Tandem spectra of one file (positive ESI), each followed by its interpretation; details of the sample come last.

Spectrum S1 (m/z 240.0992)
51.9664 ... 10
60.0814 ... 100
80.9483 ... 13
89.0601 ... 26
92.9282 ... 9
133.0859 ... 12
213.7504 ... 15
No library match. No confident formula. Fragments with one fitting formula: 133.0859 C6H13O3+, 89.0601 C4H9O2+. The spectrum may be mixed. RT 51 s. CE 30.

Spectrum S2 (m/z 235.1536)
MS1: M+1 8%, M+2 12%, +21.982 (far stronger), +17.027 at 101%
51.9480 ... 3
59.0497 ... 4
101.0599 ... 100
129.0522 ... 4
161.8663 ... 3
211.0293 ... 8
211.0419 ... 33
Best ion formula, uncertain: C11H23O5+. RT 58 s. CE 30.
Peak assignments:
- m/z 101.0599 C5H9O2+
- m/z 59.0497 C3H7O+

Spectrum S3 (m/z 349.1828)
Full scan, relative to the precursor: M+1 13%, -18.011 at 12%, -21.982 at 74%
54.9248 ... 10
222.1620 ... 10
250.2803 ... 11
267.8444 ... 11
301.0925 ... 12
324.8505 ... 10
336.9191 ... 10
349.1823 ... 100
Best ion formula, uncertain: C14H30NaO8+. Another ion of the same compound would help confirm this. RT 51 s. CE 30.

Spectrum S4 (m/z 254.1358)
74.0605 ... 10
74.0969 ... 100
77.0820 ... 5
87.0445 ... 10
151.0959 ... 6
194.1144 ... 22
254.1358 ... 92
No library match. Tentative formulas, best first: C11H21NNaO4+ (score 0.26, explains 64%). Fragments with one fitting formula: 87.0445 C4H7O2+, 74.0969 C4H12N+, 74.0605 C3H8NO+. The spectrum may be mixed. RT 59 s. CE 30.

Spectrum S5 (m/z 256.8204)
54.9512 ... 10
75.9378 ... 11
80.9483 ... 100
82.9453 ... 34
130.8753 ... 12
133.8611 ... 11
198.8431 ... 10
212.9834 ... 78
Likely inorganic or metal-containing ion. The spectrum may be mixed. RT 50 s. CE 30.

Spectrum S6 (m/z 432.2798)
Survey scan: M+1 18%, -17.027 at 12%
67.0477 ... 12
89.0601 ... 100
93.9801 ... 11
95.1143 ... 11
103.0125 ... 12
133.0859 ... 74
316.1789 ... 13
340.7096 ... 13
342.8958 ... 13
Best ion formula, uncertain: C18H42NO10+. RT 52 s. CE 30.
Peak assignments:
- m/z 133.0859 C6H13O3+
- m/z 89.0601 C4H9O2+

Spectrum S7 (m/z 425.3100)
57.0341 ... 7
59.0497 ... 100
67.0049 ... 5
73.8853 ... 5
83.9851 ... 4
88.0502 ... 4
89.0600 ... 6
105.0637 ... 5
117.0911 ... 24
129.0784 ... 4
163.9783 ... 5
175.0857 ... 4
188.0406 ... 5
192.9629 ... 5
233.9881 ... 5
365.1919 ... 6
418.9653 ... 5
Tentatively PPG (7), CC(O)COC(C)COC(C)COC(C)COC(C)COC(C)COC(C)CO or a related isomer (C21H44O8, [M+H]+). This spectrum alone may not be enough to confirm it. The spectrum may be mixed. RT 61 s. CE 30.
Structure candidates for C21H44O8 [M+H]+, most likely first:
- 0.42 PPG (7), CC(O)COC(C)COC(C)COC(C)COC(C)COC(C)COC(C)CO
- 0.58 other
Peak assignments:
- m/z 117.0911 C6H13O2+
- m/z 89.0600 C4H9O2+
- m/z 59.0497 C3H7O+
- m/z 57.0341 C3H5O+

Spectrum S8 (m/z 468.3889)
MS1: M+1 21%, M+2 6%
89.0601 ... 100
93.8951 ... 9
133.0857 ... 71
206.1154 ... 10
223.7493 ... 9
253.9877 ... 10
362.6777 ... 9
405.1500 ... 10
Best ion formula, uncertain: C24H54NO7+. RT 55 s. CE 30.
Structure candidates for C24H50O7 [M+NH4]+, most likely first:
- 0.16 Hexaethylene glycol monododecyl ether, CCCCCCCCCCCCOCCOCCOCCOCCOCCOCCO
- 0.84 other

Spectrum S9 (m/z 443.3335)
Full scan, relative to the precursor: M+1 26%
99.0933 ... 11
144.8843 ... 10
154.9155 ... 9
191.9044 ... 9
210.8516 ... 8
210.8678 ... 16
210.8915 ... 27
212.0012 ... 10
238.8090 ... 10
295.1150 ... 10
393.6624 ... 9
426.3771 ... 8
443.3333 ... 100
Ion formula C23H48NaO6+; adduct and structure open. Another ion of the same compound would help confirm this. RT 50 s. CE 30.

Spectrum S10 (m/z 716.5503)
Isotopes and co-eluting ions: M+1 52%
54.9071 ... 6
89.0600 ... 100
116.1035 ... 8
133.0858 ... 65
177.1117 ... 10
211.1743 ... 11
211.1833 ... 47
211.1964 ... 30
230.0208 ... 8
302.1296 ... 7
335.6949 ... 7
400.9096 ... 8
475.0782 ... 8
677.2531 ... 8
Best ion formula, uncertain: C36H78NO12+. This spectrum alone may not be enough to confirm it. RT 61 s. CE 30.
Structure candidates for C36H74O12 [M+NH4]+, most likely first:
- 0.29 CCCCCCCCCCCCCCOCCOCCOCCOCCOCCOCCOCCOCCOCCOCCOCCO
- 0.71 other
Peak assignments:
- m/z 177.1117 C8H17O4+
- m/z 133.0858 C6H13O3+
- m/z 89.0600 C4H9O2+

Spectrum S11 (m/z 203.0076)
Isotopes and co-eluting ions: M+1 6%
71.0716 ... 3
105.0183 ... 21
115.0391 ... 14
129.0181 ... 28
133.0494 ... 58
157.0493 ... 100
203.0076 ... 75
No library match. No confident formula. RT 59 s. CE 30.

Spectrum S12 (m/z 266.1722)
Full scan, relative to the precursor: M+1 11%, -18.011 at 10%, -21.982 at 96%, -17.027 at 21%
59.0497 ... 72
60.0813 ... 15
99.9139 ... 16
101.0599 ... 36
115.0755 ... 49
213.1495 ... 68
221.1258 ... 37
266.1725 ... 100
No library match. Tentative formulas, best first: C13H25NNaO3+ (score 0.22, explains 77%). Fragments with one fitting formula: 115.0755 C6H11O2+, 101.0599 C5H9O2+, 60.0813 C3H10N+, 59.0497 C3H7O+. RT 58 s. CE 30.

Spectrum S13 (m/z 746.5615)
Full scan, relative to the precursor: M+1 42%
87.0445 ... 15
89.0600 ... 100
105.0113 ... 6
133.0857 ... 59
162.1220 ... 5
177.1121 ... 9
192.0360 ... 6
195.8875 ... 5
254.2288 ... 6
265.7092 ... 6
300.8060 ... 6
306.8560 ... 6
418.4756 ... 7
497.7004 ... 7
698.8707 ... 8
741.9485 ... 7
Best ion formula, uncertain: C37H80NO13+. This spectrum alone may not be enough to confirm it. RT 56 s. CE 30.
Structure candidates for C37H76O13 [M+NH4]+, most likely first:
- 0.20 CCCCCCCCCCCCCOCCOCCOCCOCCOCCOCCOCCOCCOCCOCCOCCOCCO
- 0.80 other
Peak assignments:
- m/z 177.1121 C8H17O4+
- m/z 133.0857 C6H13O3+
- m/z 89.0600 C4H9O2+
- m/z 87.0445 C4H7O2+

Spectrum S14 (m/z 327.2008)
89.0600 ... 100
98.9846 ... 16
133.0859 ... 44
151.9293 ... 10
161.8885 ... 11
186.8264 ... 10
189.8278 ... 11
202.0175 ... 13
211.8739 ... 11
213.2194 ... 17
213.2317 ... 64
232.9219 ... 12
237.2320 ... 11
[M+H]+ of C14H30O8, probably heptaethylene glycol, OCCOCCOCCOCCOCCOCCOCCO. The spectrum may be mixed. RT 51 s. CE 30.

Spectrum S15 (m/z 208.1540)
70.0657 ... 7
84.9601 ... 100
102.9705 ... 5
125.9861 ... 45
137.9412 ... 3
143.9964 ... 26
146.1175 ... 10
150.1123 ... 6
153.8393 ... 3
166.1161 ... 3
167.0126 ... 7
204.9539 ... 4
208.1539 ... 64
Best ion formula, uncertain: C9H22NO4+. This spectrum alone may not be enough to confirm it. Much of the strong signal is not assigned to this ion. The spectrum may be mixed. RT 50 s. CE 30.

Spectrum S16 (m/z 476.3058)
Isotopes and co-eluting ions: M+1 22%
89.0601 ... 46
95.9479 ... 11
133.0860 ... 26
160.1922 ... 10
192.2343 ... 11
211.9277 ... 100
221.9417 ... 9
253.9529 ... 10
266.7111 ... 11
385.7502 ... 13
Best ion formula, uncertain: C20H46NO11+. Much of the strong signal is not assigned to this ion. RT 50 s. CE 30.

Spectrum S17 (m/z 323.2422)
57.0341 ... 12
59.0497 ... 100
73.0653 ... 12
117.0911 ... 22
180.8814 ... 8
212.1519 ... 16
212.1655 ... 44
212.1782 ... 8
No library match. No confident formula. Fragments with one fitting formula: 117.0911 C6H13O2+, 73.0653 C4H9O+. The spectrum may be mixed. RT 62 s. CE 30.

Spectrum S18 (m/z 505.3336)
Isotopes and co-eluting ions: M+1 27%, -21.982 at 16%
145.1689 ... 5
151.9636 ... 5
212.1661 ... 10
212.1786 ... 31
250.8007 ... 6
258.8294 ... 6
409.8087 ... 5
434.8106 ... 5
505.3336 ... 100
Ion formula C24H50NaO9+; adduct and structure open. Another ion of the same compound would help confirm this. RT 62 s. CE 30.

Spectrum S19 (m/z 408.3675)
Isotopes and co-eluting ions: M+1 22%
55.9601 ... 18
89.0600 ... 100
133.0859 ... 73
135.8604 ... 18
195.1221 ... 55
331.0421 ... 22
Tentatively 2-[2-[2-(2-tetradecoxyethoxy)ethoxy]ethoxy]ethanol, CCCCCCCCCCCCCCOCCOCCOCCOCCO or a related isomer (C22H46O5, [M+NH4]+). Likely class: Organooxygen compounds. RT 61 s. CE 30.
Structure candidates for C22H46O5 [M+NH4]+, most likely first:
- 0.37 2-[2-[2-(2-tetradecoxyethoxy)ethoxy]ethoxy]ethanol, CCCCCCCCCCCCCCOCCOCCOCCOCCO
- 0.63 other
Peak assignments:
- m/z 195.1221 C8H19O5+

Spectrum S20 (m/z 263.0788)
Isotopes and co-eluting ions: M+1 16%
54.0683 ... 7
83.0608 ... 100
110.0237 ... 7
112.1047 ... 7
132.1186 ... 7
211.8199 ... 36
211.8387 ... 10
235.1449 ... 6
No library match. No confident formula. Fragments with one fitting formula: 110.0237 C5H4NO2+, 83.0608 C4H7N2+. RT 51 s. CE 30.

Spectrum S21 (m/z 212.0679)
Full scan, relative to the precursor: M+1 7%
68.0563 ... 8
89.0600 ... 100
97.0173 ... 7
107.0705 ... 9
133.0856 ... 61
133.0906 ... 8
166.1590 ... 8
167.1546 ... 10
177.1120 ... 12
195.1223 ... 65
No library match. No confident formula. Fragments with one fitting formula: 133.0856 C6H13O3+, 107.0705 C4H11O3+, 89.0600 C4H9O2+. RT 58 s. CE 30.

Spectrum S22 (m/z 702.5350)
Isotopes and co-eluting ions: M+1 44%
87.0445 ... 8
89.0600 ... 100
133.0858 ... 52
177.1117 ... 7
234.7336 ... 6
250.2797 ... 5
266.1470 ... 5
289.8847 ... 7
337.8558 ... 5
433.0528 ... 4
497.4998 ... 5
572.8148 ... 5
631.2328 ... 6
Best ion formula, uncertain: C35H76NO12+. RT 55 s. CE 30.
Structure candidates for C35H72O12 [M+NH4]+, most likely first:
- 0.22 CCCCCCCCCCCCCOCCOCCOCCOCCOCCOCCOCCOCCOCCOCCOCCO
- 0.78 other
Peak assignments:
- m/z 177.1117 C8H17O4+
- m/z 133.0858 C6H13O3+
- m/z 89.0600 C4H9O2+
- m/z 87.0445 C4H7O2+

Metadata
Acquired on: Thermo Q Exactive HF-X Orbitrap
Sample metadata: run type: pooled QC; method: reversed phase C30, polarity switching; chromatography: Reversed phase; Thermo Accucore C30 (150 x 2.1 mm, 2.6 µm); sec fraction: QC Pool; sample source: Plasma VLDL Fraction; material: Blood (plasma)
Project: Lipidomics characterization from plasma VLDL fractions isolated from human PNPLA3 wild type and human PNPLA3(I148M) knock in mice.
